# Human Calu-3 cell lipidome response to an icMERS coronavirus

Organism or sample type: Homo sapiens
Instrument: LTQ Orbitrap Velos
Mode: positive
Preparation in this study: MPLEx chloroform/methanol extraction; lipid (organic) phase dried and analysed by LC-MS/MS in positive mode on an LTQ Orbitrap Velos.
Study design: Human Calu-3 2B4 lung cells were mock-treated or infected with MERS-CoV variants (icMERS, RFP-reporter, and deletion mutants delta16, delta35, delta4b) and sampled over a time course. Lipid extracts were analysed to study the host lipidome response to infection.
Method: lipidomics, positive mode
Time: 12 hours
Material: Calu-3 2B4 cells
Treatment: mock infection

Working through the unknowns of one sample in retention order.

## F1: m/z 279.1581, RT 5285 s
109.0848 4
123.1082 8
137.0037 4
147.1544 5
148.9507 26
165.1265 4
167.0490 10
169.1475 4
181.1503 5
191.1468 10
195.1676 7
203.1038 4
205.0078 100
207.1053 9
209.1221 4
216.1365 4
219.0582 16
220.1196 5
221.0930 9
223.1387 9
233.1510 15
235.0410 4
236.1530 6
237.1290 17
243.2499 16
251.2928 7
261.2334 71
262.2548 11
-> Ion formula C16H23O4+; adduct and structure open. A better scan would help confirm this. Much of the strong signal is not assigned to this ion.

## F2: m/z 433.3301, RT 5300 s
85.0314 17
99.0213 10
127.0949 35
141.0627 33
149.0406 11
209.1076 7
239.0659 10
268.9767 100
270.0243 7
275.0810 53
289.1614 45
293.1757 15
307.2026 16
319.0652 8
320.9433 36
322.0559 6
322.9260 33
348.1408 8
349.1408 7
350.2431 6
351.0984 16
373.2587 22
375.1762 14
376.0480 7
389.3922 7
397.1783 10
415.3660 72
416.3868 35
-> Tentative composition C27H45O4+. Much of the strong signal is not assigned to this ion.

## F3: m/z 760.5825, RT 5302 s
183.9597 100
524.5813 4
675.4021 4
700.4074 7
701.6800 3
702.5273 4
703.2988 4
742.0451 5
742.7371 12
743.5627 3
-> Tentative composition C42H83NO8P+. A better scan would help confirm this. Much of the strong signal is not assigned to this ion.

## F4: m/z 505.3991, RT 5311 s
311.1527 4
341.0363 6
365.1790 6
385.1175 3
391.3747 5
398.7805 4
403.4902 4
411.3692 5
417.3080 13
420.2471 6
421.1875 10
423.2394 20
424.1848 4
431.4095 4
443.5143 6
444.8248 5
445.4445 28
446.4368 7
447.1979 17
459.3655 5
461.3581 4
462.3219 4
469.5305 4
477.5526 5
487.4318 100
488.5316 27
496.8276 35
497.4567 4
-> Tentative composition C30H53N2O4+. A better scan would help confirm this. Much of the strong signal is not assigned to this ion.

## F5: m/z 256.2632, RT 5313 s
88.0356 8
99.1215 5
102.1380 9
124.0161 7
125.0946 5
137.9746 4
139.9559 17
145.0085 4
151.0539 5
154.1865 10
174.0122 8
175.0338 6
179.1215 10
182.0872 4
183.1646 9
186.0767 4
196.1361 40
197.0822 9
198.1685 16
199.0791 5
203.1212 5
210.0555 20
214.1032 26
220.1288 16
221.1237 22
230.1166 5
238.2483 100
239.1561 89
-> Tentative composition C16H34NO+. A better scan would help confirm this. Much of the strong signal is not assigned to this ion.

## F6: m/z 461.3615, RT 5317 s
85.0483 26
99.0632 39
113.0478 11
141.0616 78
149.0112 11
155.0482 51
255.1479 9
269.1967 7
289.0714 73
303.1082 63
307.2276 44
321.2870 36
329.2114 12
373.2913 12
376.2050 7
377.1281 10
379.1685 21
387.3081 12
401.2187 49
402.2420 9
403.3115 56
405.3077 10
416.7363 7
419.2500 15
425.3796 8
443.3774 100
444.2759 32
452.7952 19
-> Tentative composition C29H49O4+. A better scan would help confirm this. Much of the strong signal is not assigned to this ion.

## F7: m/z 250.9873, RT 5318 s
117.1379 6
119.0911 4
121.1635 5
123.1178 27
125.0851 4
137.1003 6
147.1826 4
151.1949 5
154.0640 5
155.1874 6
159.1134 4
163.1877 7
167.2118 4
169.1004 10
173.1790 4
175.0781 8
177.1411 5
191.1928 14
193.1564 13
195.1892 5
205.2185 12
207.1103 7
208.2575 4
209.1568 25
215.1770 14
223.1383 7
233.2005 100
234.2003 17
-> Reads as inorganic or metal-containing ion. A better scan would help confirm this. (p = 0.78)

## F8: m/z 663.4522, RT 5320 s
439.2034 13 C26H32O4P+
495.2658 100 C30H40O4P+
551.3282 70 C34H48O4P+
607.3910 18 C38H56O4P+ (loss of C4H8)
-> Tentatively Tris(2,4-di-tert-butylphenyl)phosphate, CC(C)(C)c1ccc(OP(=O)(Oc2ccc(C(C)(C)C)cc2C(C)(C)C)Oc2ccc(C(C)(C)C)cc2C(C)(C)C)c(C(C)(C)C)c1 (C42H63O4P, [M+H]+). (p = 0.54).
Structure candidates for C42H63O4P [M+H]+, most likely first: Tris(2,4-di-tert-butylphenyl)phosphate, CC(C)(C)c1ccc(OP(=O)(Oc2ccc(C(C)(C)C)cc2C(C)(C)C)Oc2ccc(C(C)(C)C)cc2C(C)(C)C)c(C(C)(C)C)c1: 0.54; tris(3,5-ditert-butylphenyl) phosphate, CC(C)(C)c1cc(OP(=O)(Oc2cc(C(C)(C)C)cc(C(C)(C)C)c2)Oc2cc(C(C)(C)C)cc(C(C)(C)C)c2)cc(C(C)(C)C)c1: 0.04; not listed: 0.42

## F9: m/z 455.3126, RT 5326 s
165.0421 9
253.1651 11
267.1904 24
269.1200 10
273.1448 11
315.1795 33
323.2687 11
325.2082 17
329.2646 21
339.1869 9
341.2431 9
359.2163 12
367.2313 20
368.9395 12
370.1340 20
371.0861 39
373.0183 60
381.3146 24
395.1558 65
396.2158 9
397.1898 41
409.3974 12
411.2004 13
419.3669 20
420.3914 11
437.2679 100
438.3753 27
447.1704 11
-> Tentative composition C27H44NaO4+. A better scan would help confirm this.

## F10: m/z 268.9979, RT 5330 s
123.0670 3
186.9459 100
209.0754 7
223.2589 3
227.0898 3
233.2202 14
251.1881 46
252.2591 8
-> Probably not a sample metabolite as such: salt cluster ion, C6H9O6Na4+. A better scan would help confirm this. (p = 0.95)

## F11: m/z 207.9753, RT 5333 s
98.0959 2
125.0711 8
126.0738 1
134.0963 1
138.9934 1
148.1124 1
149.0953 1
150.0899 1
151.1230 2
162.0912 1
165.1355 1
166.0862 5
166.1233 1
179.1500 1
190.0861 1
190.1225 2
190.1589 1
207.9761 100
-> Formula: undetermined. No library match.

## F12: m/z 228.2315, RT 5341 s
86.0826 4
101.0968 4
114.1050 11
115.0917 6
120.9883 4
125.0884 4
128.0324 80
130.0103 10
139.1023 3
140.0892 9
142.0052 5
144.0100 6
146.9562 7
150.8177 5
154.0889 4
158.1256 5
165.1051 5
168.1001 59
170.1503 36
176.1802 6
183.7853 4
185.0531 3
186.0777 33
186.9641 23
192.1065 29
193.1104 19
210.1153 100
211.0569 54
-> Tentative composition C14H30NO+. Much of the strong signal is not assigned to this ion.

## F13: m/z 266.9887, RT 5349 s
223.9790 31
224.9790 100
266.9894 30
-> Reads as inorganic or metal-containing ion. (p = 0.80)

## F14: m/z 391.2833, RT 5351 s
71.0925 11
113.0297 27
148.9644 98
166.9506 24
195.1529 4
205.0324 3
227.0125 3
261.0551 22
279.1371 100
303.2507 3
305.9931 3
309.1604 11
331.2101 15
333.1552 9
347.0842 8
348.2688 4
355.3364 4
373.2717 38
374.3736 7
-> Tentative composition C24H39O4+. Much of the strong signal is not assigned to this ion.

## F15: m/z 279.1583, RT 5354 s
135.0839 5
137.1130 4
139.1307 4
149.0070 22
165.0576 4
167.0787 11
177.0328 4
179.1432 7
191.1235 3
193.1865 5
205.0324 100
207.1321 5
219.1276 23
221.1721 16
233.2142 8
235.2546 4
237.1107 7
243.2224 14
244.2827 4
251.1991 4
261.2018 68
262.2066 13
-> Ion formula C16H23O4+; adduct and structure open. A better scan would help confirm this. Much of the strong signal is not assigned to this ion.
